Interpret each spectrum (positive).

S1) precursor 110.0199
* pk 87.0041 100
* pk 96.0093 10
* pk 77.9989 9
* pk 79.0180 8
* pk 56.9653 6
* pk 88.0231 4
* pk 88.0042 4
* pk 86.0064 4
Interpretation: Likely magnesium adduct ion: MgC2H7O2Na+. Estimated probability 0.81. Retention time: 22 s.

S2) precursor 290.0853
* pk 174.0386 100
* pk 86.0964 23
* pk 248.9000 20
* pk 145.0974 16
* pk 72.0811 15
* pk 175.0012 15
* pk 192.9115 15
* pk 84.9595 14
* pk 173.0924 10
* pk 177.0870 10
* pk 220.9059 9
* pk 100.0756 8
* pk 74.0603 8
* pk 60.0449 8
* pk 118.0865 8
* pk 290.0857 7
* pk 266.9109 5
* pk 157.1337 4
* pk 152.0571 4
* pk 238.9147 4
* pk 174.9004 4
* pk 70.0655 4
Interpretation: Best ion formula, uncertain: C10H13N5NaO4+. Estimated probability 0.66. Retention time: 26 s.
Assigned peaks: m/z 60.0449 C2H6NO+; m/z 72.0811 C4H10N+; m/z 74.0603 C3H8NO+; m/z 100.0756 C5H10NO+ (C5H3N4NaO3 lost); m/z 152.0571 C5H6N5O+ (C5H7NaO3 lost); m/z 173.0924 C7H13N2O3+ (C3N3NaO lost); m/z 174.0386 C5H5N5NaO+ (C5H8O3 lost); m/z 290.0857 C10H13N5NaO4+ (precursor)
Possible structures for C10H13N5O4 [M+Na]+ (probability): 2'-Deoxyguanosine, N=c1nc(O)c2ncn(C3CC(O)C(CO)O3)c2[nH]1, p=0.28; something else, p=0.72

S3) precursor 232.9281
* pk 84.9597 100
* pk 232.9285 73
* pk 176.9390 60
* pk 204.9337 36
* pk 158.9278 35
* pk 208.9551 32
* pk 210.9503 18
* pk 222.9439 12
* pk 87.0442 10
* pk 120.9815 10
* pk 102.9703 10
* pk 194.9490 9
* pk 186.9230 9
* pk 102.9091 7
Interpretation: Likely inorganic or metal-containing ion. Estimated probability 0.80. Retention time: 73 s.

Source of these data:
Organism: Mus musculus
Mass spectrometer: Q Exactive
Preparation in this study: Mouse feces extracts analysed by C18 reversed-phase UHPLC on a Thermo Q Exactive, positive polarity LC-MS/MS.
Material: feces
Genotype: wild type
Medium: high-fat diet
Data set: SEED - Fpr1
Keywords: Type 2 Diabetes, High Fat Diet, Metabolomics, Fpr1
